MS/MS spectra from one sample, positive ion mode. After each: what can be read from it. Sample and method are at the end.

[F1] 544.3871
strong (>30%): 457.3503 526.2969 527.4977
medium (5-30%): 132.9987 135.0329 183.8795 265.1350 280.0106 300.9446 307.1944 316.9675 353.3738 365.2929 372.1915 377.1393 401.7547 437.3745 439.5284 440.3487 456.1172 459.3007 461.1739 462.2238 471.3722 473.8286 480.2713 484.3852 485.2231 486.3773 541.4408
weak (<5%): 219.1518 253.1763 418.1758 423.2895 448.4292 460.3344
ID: Best ion formula, uncertain: C29H54NO8+. This scan alone may not settle the call. Much of the strong signal is not assigned to this ion. Eluted at 292 s.

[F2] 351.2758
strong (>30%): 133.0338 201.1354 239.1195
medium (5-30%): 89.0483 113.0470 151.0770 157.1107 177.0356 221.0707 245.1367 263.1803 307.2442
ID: Ion formula C18H39O6+; adduct and structure open. This scan alone may not settle the call. Much of the strong signal is not assigned to this ion. Eluted at 290 s.

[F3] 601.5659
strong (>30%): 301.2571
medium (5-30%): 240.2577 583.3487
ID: Best ion formula, uncertain: C34H73N4O4+. Another ion of the same compound would help confirm this. Eluted at 297 s.

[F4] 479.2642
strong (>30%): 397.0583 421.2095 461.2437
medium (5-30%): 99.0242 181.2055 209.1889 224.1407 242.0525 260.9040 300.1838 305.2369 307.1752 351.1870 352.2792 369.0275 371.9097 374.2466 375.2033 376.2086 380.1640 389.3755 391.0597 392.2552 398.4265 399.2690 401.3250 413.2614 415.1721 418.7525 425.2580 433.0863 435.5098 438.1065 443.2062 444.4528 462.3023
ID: Ion formula C24H40NaO8+; adduct and structure open. Another ion of the same compound would help confirm this. Much of the strong signal is not assigned to this ion. Eluted at 287 s.

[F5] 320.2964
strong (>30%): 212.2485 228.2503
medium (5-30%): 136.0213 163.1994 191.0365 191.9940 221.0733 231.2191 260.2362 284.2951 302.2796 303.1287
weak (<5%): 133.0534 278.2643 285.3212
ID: Best ion formula, uncertain: C21H38NO+. Much of the strong signal is not assigned to this ion. Eluted at 302 s.

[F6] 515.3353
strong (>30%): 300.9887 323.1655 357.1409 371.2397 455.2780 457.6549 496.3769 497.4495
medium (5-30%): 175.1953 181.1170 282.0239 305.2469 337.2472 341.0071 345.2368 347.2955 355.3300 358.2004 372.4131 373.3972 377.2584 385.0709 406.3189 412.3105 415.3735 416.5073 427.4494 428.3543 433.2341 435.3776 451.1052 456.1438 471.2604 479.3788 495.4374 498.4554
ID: Ion formula C26H47N2O8+; adduct and structure open. Another ion of the same compound would help confirm this. Much of the strong signal is not assigned to this ion. Eluted at 301 s.

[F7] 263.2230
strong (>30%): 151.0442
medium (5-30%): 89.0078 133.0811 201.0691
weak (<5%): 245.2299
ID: Ion formula C14H31O4+; adduct and structure open. This scan alone may not settle the call. Much of the strong signal is not assigned to this ion. Eluted at 307 s.

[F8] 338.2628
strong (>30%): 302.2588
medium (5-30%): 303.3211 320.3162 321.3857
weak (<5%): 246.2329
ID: Best ion formula, uncertain: C21H37ClN+. This scan alone may not settle the call. Eluted at 317 s.

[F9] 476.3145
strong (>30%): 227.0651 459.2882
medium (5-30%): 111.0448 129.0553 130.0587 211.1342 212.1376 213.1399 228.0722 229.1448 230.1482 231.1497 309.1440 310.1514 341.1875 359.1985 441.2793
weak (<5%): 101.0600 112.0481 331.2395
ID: Best ion formula, uncertain: C24H44NO8+. What was isolated is the M+2 isotope of that ion. Eluted at 293 s.

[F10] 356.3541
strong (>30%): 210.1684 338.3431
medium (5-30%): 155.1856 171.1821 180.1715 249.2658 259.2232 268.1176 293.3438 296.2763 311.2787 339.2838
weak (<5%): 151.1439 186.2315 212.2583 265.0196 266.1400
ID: Ion C22H46NO2+, likely [M+H]+ of C22H45NO2; structure open. Eluted at 313 s.

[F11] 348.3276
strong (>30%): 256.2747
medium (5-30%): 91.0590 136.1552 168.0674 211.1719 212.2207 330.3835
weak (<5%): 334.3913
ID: Best ion formula, uncertain: C23H42NO+. This scan alone may not settle the call. Eluted at 310 s.

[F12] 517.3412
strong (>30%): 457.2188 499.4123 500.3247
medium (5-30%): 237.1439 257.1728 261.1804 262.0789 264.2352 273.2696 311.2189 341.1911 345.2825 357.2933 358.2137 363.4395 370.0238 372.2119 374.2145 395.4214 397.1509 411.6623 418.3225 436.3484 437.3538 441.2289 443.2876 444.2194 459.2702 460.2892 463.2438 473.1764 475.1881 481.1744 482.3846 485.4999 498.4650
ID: Best ion formula, uncertain: C28H45N4O5+. This scan alone may not settle the call. Much of the strong signal is not assigned to this ion. Eluted at 291 s.

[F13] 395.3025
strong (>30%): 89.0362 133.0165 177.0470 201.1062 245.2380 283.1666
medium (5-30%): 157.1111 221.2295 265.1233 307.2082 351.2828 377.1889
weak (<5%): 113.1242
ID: Best ion formula, uncertain: C20H43O7+. This scan alone may not settle the call. Much of the strong signal is not assigned to this ion. Eluted at 288 s.

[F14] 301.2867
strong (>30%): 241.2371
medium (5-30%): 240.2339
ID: Best ion formula, uncertain: C17H37N2O2+. Much of the strong signal is not assigned to this ion. Eluted at 315 s.

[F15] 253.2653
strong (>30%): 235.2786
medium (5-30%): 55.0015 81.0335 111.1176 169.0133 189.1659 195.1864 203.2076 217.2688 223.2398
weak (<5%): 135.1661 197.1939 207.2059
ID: Best ion formula, uncertain: C16H33N2+. Another ion of the same compound would help confirm this. Much of the strong signal is not assigned to this ion. Eluted at 321 s.

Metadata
Organism or sample type: Homo sapiens
Acquired on: LTQ Orbitrap Velos
Preparation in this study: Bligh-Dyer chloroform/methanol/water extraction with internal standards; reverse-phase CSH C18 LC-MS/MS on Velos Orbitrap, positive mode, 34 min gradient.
Run details: treatment: GFP plasmid; time: 48 h; material: cells; strain: HEK293T
Data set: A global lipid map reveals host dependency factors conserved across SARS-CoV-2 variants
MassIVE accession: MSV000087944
